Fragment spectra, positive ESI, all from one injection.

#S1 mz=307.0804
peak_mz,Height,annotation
99.0050,80,
103.0589,102,
117.0536,120,C5H9O3+
137.0213,83,
139.0391,1000,C7H7O3+
139.1781,50,
141.0453,105,
176.0499,83,
Result: Likely formula C15H14O7 ([M+H]+, ion C15H15O7+). Observed at 3.9 min.
Structure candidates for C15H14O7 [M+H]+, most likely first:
Epigallocatechin, Oc1cc(O)c2c(c1)OC(c1cc(O)c(O)c(O)c1)C(O)C2, p=35%
something else, p=65%

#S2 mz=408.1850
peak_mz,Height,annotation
48.9999,37,
61.0290,89,C2H5O2+
69.0317,45,
72.0801,36,
85.0268,39,
93.0801,45,
97.0259,41,
99.0416,34,
106.0245,35,
121.0646,51,C8H9O+
123.0411,47,
145.0507,37,
146.0514,41,
149.0600,81,C9H9O2+
161.0573,59,
166.0628,36,
167.0695,1000,C9H11O3+
168.0241,40,
168.0742,135,
169.0784,40,
173.0589,40,C11H9O2+
180.0710,44,
181.0855,115,C10H13O3+
195.9535,37,
211.0957,205,C11H15O4+
229.0820,38,
229.1130,220,
239.0715,34,
Result: Likely formula C17H26O10 ([M+NH4]+, ion C17H30NO10+). Observed at 4.3 min.

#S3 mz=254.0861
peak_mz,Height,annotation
55.0182,922,C3H3O+
59.0143,103,
85.0280,324,C4H5O2+
87.0446,1000,C4H7O2+
89.0602,90,C4H9O2+
91.0382,83,C3H7O3+
92.0271,90,
97.0306,95,
103.0420,101,
109.0738,95,
131.0347,65,
145.0484,103,C6H9O4+
167.0340,106,
177.1141,90,
179.0291,85,
181.0466,148,
191.0555,85,C7H11O6+ (CH5NO2 lost)
205.0324,68,
207.0259,178,
Result: Ion formula probably C8H16NO8+. This spectrum alone may not be enough to confirm it. Observed at 4.0 min.

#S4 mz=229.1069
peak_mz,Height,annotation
44.9786,75,
67.0491,55,
68.0248,104,
71.0504,73,
78.0449,166,
79.0543,57,C6H7+
91.0666,79,
94.0435,71,
95.0496,57,C6H7O+
105.0318,57,
105.0460,93,
106.0429,79,
107.0486,57,C7H7O+
122.0361,280,C7H6O2+•
123.0434,221,C7H7O2+
124.9645,89,
133.0631,64,
137.0220,59,
137.0592,73,C8H9O2+ (C3H8O3 lost)
145.9294,70,
149.0599,145,C9H9O2+ (C2H8O3 lost)
151.0375,123,
167.0700,1000,C9H11O3+ (C2H6O2 lost)
167.1042,89,
168.0725,166,
169.0795,54,
181.0850,166,C10H13O3+ (CH4O2 lost)
182.0887,64,
Result: Likely formula C11H16O5 ([M+H]+, ion C11H17O5+). Observed at 4.3 min.
Structure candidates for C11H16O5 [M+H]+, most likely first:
chlamydospordiol, COc1cc(=O)oc(C(C)C(C)O)c1CO, p=7%
3-(4-hydroxy-3,5-dimethoxyphenyl)propane-1,2-diol, COc1cc(CC(O)CO)cc(OC)c1O, p=6%
something else, p=87%

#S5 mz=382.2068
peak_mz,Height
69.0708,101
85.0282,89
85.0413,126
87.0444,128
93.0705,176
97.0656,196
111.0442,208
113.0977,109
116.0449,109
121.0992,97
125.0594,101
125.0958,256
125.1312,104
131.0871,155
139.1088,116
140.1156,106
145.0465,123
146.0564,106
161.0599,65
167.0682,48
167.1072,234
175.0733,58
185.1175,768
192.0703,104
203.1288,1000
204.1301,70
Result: Ion formula probably C16H32NO9+. A better scan would help confirm this. Observed at 4.4 min.

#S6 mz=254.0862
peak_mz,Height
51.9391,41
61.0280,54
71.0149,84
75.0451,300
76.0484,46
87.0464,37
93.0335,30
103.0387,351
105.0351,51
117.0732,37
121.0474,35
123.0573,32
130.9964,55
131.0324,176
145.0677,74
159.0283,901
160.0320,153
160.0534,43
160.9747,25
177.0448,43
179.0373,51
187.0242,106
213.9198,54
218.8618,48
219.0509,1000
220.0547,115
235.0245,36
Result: Ion formula probably C8H16NO8+. A better scan would help confirm this. Observed at 3.4 min.

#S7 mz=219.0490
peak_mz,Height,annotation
45.0335,442,C2H5O+
46.0370,76,
59.0484,143,C3H7O+
61.0279,361,C2H5O2+
70.0122,91,
71.0124,729,C3H3O2+
71.0384,84,
72.0199,76,
72.0444,111,
75.0441,1000,C3H7O2+
76.0487,63,
85.0641,76,C5H9O+
87.0461,183,
89.0230,63,C3H5O3+
90.0543,208,
90.9340,61,
98.0233,81,
100.0129,60,
103.0382,766,C4H7O3+
103.0758,66,C5H11O2+
115.0557,84,
131.0347,178,
146.0838,64,
159.0290,337,C6H7O5+ (C2H4O2 lost)
161.0399,117,
172.0619,71,
184.0983,67,
187.0236,74,C7H7O6+ (CH4O lost)
Result: Likely formula C8H10O7 ([M+H]+, ion C8H11O7+). Observed at 3.4 min.

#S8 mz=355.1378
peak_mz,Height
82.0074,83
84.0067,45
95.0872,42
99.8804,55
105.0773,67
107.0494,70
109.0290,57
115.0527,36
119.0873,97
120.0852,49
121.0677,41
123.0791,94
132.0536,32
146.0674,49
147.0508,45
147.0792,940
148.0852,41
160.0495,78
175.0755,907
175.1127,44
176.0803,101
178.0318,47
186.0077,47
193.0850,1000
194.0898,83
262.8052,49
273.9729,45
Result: Precursor loses C6H10O5 to 193.0850, C6H12O6 to 175.0755. Low-mass fragments fit 160.0495 C8H6N3O+, 107.0494 C7H7O+. Observed at 4.2 min.

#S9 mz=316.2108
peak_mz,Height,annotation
45.0360,76,
62.0596,95,C2H8NO+
67.0193,54,
81.0709,64,
82.0789,52,
84.0821,136,
95.0844,52,C7H11+
102.0911,1000,C5H12NO+
103.0949,41,
115.0413,67,
121.0396,45,
123.1161,323,C9H15+
128.1085,95,
133.0517,52,
135.0453,131,
146.0615,46,
171.0388,67,
180.0527,42,
187.0743,70,
193.0738,59,
203.0662,56,
213.0865,45,
227.0680,72,
239.0697,55,
242.0653,67,
281.0972,42,
299.0853,44,
316.2142,391,precursor
Result: Likely formula C16H29NO5 ([M+H]+, ion C16H30NO5+). A better scan would help confirm this. Observed at 4.4 min.
Structure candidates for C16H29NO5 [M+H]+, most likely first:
COC(=O)CCC(=O)OCCN1C(C)(C)CC(O)CC1(C)C, p=24%
something else, p=76%

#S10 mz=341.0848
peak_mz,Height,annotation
85.0304,115,
89.0385,110,C7H5+
97.0288,62,C5H5O2+
110.0943,89,
117.0883,81,
123.0421,170,
133.0278,177,C8H5O2+
135.0434,136,C8H7O2+
137.0869,117,
151.0393,86,C8H7O3+
179.0336,1000,C9H7O4+
179.0758,93,
180.0403,364,C9H8O4+•
183.0449,167,
187.0774,86,
341.0864,60,precursor
Result: Ion formula C15H17O9+; adduct and structure open. A better scan would help confirm this. Observed at 4.3 min.
Structure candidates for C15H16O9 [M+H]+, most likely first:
Esculin, O=c1ccc2cc(OC3OC(CO)C(O)C(O)C3O)c(O)cc2o1, p=13%
O=c1ccc2c(O)cc(OC3OC(CO)C(O)C(O)C3O)cc2o1, p=7%
Daphnin, O=c1ccc2ccc(OC3OC(CO)C(O)C(O)C3O)c(O)c2o1, p=6%
something else, p=74%

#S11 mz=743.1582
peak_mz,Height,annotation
67.9020,48,
123.0437,76,C7H7O2+
135.0446,47,C8H7O2+
135.8974,50,
139.0376,1000,
139.0585,52,
140.0441,87,
153.0160,53,
163.0378,120,C9H7O3+
165.0549,71,C9H9O3+
179.0328,195,C9H7O4+
245.0452,127,
257.0401,73,
259.0586,92,C14H11O5+
271.0561,66,C19H11S+
273.0737,82,C19H13S+
283.0596,203,C16H11O5+
287.0564,235,C12H15O6S+
288.0595,60,
299.0529,207,C20H11OS+
301.0699,245,C16H13O6+
302.0827,46,
421.0924,156,
439.1003,87,
440.1000,55,
452.2328,46,
563.1172,43,C29H23O12+
743.1636,176,precursor
Result: Ion formula probably C35H35O16S+. A better scan would help confirm this. Observed at 4.3 min.

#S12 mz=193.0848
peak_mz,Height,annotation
54.8949,99,
66.9364,46,
77.0369,130,
88.8672,91,
91.0548,249,C7H7+
95.0493,60,C6H7O+ (C5H6O2 lost)
102.0472,51,
103.0515,49,
104.0641,66,
107.0478,219,
119.0843,60,C9H11+ (C2H2O3 lost)
119.9644,55,
126.0595,73,
128.0617,68,
129.0739,66,
131.0498,64,
132.0577,227,
135.0528,71,
136.9556,62,
138.9632,51,
140.0576,137,
145.0659,51,
147.0793,1000,C10H11O+ (CH2O2 lost)
148.0829,203,
155.0609,53,
175.0754,243,C11H11O2+ (H2O lost)
Result: Likely formula C11H12O3 ([M+H]+, ion C11H13O3+). A better scan would help confirm this. Observed at 4.2 min.

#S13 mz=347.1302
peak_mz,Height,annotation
73.0285,116,C3H5O2+
83.0485,68,C5H7O+
85.0273,302,C4H5O2+
97.0256,56,C3H6NaO2+
107.0505,91,
136.0623,52,
145.0469,62,C4H10NaO4+
150.0607,68,
167.0663,128,
185.0820,52,
222.0903,81,
283.0518,66,
298.1226,54,
347.1311,1000,precursor
Result: Ion formula probably C13H24NaO9+. Observed at 4.5 min.
Structure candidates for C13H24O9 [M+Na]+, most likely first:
CC1OC(C)C(OC2OC(CO)C(O)C(O)C2O)C(O)C1O, p=34%
something else, p=66%

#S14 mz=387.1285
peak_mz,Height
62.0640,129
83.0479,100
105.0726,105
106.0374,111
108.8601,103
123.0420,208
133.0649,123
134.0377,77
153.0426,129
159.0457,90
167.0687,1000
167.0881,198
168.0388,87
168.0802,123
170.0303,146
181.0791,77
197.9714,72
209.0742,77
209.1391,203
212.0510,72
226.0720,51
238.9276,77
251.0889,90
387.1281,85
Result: Ion formula probably C17H23O10+. A better scan would help confirm this. Observed at 4.2 min.

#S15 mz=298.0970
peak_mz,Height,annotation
61.0107,160,C2H5S+
82.0728,96,
125.8902,49,
135.8422,111,
136.0622,1000,C5H6N5+
137.0634,86,
155.9741,84,
171.0270,135,
179.0341,81,
183.0818,74,
201.9637,64,
226.0749,57,C8H12N5OS+ (C3H4O2 lost)
268.0885,76,
290.7841,111,
Result: Tentatively 5'-methylthioadenosine, CSCC1OC(n2cnc3c(N)ncnc32)C(O)C1O or a related isomer (C11H15N5O3S, [M+H]+). Observed at 3.7 min.
Structure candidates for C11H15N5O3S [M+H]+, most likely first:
5'-methylthioadenosine, CSCC1OC(n2cnc3c(N)ncnc32)C(O)C1O, p=39%
something else, p=61%

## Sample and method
Source: Nepenthes x ventrata
MS platform: Bruker Daltonics maXis series
Study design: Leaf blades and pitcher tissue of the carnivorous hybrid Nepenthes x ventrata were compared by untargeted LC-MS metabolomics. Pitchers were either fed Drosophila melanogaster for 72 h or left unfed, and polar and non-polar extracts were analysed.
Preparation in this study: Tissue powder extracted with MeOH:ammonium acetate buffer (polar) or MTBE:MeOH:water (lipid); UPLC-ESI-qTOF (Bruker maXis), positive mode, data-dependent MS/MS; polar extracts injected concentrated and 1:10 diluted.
This injection: material: leaf blade; extract: polar (methanol buffer); method: concentrated injection, positive mode; time: 72 h; treatment: fed Drosophila melanogaster
Title: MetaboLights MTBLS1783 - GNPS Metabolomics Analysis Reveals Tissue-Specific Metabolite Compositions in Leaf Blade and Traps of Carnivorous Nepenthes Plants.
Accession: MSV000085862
